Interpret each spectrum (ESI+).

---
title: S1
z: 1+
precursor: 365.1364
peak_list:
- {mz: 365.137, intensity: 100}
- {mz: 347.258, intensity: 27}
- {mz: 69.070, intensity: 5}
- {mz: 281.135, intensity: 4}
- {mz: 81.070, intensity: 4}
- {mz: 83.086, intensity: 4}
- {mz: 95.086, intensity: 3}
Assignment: Best ion formula, uncertain: C20H22NaO5+. A better scan would help confirm this. RT 395 s.

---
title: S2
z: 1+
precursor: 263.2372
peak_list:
- {mz: 263.237, intensity: 100, assignment: "C18H31O+ (precursor)"}
- {mz: 95.086, intensity: 68, assignment: "C7H11+"}
- {mz: 245.226, intensity: 61, assignment: "C18H29+"}
- {mz: 81.070, intensity: 57, assignment: "C6H9+"}
- {mz: 109.101, intensity: 47, assignment: "C8H13+"}
- {mz: 67.055, intensity: 35, assignment: "C5H7+"}
- {mz: 133.101, intensity: 26, assignment: "C10H13+"}
- {mz: 121.101, intensity: 25, assignment: "C9H13+"}
- {mz: 93.070, intensity: 24, assignment: "C7H9+"}
- {mz: 149.133, intensity: 24, assignment: "C11H17+"}
- {mz: 147.117, intensity: 24, assignment: "C11H15+"}
- {mz: 123.117, intensity: 22, assignment: "C9H15+"}
- {mz: 107.086, intensity: 21, assignment: "C8H11+"}
- {mz: 119.086, intensity: 20, assignment: "C9H11+"}
- {mz: 135.117, intensity: 19, assignment: "C10H15+"}
- {mz: 57.070, intensity: 16, assignment: "C4H9+"}
- {mz: 105.070, intensity: 15, assignment: "C8H9+"}
- {mz: 161.133, intensity: 14, assignment: "C12H17+"}
- {mz: 133.065, intensity: 14}
- {mz: 71.086, intensity: 11, assignment: "C5H11+"}
- {mz: 83.086, intensity: 11, assignment: "C6H11+"}
- {mz: 79.054, intensity: 11, assignment: "C6H7+"}
- {mz: 69.070, intensity: 11, assignment: "C5H9+"}
- {mz: 137.133, intensity: 11, assignment: "C10H17+"}
- {mz: 175.148, intensity: 11, assignment: "C13H19+"}
- {mz: 189.164, intensity: 10, assignment: "C14H21+"}
- {mz: 95.049, intensity: 10, assignment: "C6H7O+"}
- {mz: 163.148, intensity: 10, assignment: "C12H19+"}
Assignment: The ion is C18H31O+. Likely class: Fatty Acyls. RT 397 s.

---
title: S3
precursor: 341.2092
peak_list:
- {mz: 341.208, intensity: 100, assignment: "C20H30NaO3+ (precursor)"}
- {mz: 81.070, intensity: 13, assignment: "C6H9+"}
- {mz: 95.085, intensity: 9, assignment: "C7H11+"}
- {mz: 57.070, intensity: 8, assignment: "C4H9+"}
- {mz: 214.935, intensity: 7}
- {mz: 63.005, intensity: 5}
Assignment: Best ion formula, uncertain: C20H30NaO3+. RT 399 s.

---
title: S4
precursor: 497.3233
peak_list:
- {mz: 98.984, intensity: 100, assignment: "H4O4P+"}
- {mz: 410.296, intensity: 47}
- {mz: 173.021, intensity: 43, assignment: "C3H10O6P+"}
- {mz: 97.101, intensity: 26, assignment: "C7H13+"}
- {mz: 69.070, intensity: 21, assignment: "C5H9+"}
- {mz: 83.086, intensity: 13, assignment: "C6H11+"}
- {mz: 109.101, intensity: 11, assignment: "C8H13+"}
- {mz: 371.221, intensity: 10}
- {mz: 104.107, intensity: 10}
- {mz: 95.085, intensity: 10, assignment: "C7H11+"}
- {mz: 155.010, intensity: 10, assignment: "C3H8O5P+"}
- {mz: 57.070, intensity: 9, assignment: "C4H9+"}
- {mz: 325.212, intensity: 9}
- {mz: 81.070, intensity: 8, assignment: "C6H9+"}
- {mz: 75.044, intensity: 8, assignment: "C3H7O2+"}
- {mz: 295.793, intensity: 8}
- {mz: 364.747, intensity: 8}
- {mz: 123.116, intensity: 7, assignment: "C9H15+"}
- {mz: 343.162, intensity: 7}
- {mz: 148.110, intensity: 7}
- {mz: 53.922, intensity: 5}
Assignment: Tentatively the lipid LPG O-18:1 (C24H49O8P, [M+H]+). RT 402 s.

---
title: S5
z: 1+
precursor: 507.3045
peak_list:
- {mz: 507.305, intensity: 100, assignment: "C23H49NaO8P+ (precursor)"}
- {mz: 176.992, intensity: 60, assignment: "C3H7NaO5P+"}
- {mz: 195.003, intensity: 33, assignment: "C3H9NaO6P+"}
- {mz: 415.259, intensity: 23, assignment: "C20H41NaO5P+"}
- {mz: 353.303, intensity: 16, assignment: "C20H42NaO3+"}
- {mz: 95.085, intensity: 7, assignment: "C7H11+"}
- {mz: 329.197, intensity: 6}
- {mz: 433.268, intensity: 6, assignment: "C20H43NaO6P+"}
- {mz: 301.372, intensity: 6}
- {mz: 379.694, intensity: 6}
- {mz: 83.086, intensity: 5, assignment: "C6H11+"}
Assignment: Tentatively the lipid LPG O-17:0 (C23H49O8P, [M+Na]+). Another ion of the same compound would help confirm this. RT 405 s.

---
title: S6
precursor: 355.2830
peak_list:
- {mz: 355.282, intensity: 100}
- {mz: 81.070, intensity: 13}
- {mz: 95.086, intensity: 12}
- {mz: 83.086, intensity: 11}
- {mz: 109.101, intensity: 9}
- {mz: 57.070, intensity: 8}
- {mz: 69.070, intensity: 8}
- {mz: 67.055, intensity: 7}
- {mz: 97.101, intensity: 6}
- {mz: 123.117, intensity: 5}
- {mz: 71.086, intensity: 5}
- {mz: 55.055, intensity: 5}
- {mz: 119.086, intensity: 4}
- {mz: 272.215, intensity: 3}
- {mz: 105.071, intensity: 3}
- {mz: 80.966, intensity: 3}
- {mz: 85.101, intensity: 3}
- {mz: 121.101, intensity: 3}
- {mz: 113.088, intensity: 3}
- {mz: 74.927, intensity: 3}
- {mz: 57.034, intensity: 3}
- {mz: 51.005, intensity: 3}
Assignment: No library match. Formula: undetermined. Low-mass fragments fit 123.117 C9H15+, 121.101 C9H13+, 119.086 C9H11+, 109.101 C8H13+, 97.101 C7H13+, 95.086 C7H11+, 85.101 C6H13+, 83.086 C6H11+, 81.070 C6H9+, 69.070 C5H9+, 67.055 C5H7+, 57.070 C4H9+, 57.034 C3H5O+, 55.055 C4H7+. RT 406 s.

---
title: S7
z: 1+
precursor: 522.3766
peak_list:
- {mz: 435.308, intensity: 100, assignment: "C24H44NaO5+"}
- {mz: 522.377, intensity: 38, assignment: "C28H53NNaO6+ (precursor)"}
- {mz: 419.313, intensity: 26, assignment: "C24H44NaO4+"}
- {mz: 353.305, intensity: 6, assignment: "C22H41O3+"}
- {mz: 170.058, intensity: 4}
Assignment: Best ion formula, uncertain: C28H53NNaO6+. A better scan would help confirm this. RT 407 s.

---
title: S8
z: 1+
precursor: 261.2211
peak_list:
- {mz: 261.221, intensity: 100, assignment: "C18H29O+ (precursor)"}
- {mz: 243.211, intensity: 35, assignment: "C18H27+"}
- {mz: 121.101, intensity: 32, assignment: "C9H13+"}
- {mz: 93.070, intensity: 27, assignment: "C7H9+"}
- {mz: 107.086, intensity: 27, assignment: "C8H11+"}
- {mz: 95.086, intensity: 23, assignment: "C7H11+"}
- {mz: 135.117, intensity: 23, assignment: "C10H15+"}
- {mz: 81.070, intensity: 21, assignment: "C6H9+"}
- {mz: 133.101, intensity: 18, assignment: "C10H13+"}
- {mz: 67.055, intensity: 14, assignment: "C5H7+"}
- {mz: 159.117, intensity: 12, assignment: "C12H15+"}
- {mz: 79.054, intensity: 12, assignment: "C6H7+"}
- {mz: 147.117, intensity: 12, assignment: "C11H15+"}
- {mz: 109.101, intensity: 12, assignment: "C8H13+"}
- {mz: 149.132, intensity: 11, assignment: "C11H17+"}
- {mz: 161.133, intensity: 11, assignment: "C12H17+"}
- {mz: 131.085, intensity: 10, assignment: "C10H11+"}
- {mz: 119.086, intensity: 10, assignment: "C9H11+"}
- {mz: 145.101, intensity: 10, assignment: "C11H13+"}
- {mz: 173.133, intensity: 9, assignment: "C13H17+"}
- {mz: 91.054, intensity: 9, assignment: "C7H7+"}
- {mz: 105.070, intensity: 8, assignment: "C8H9+"}
- {mz: 187.148, intensity: 7, assignment: "C14H19+"}
- {mz: 163.148, intensity: 7, assignment: "C12H19+"}
- {mz: 69.070, intensity: 6, assignment: "C5H9+"}
- {mz: 83.086, intensity: 5, assignment: "C6H11+"}
- {mz: 55.055, intensity: 5, assignment: "C4H7+"}
- {mz: 113.096, intensity: 4, assignment: "C7H13O+"}
Assignment: Tentatively the lipid FA 18:3 (C18H30O2, [M+H-H2O]+). RT 408 s.

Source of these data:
Source given for the study: environmental samples
MS platform: Q Exactive
Run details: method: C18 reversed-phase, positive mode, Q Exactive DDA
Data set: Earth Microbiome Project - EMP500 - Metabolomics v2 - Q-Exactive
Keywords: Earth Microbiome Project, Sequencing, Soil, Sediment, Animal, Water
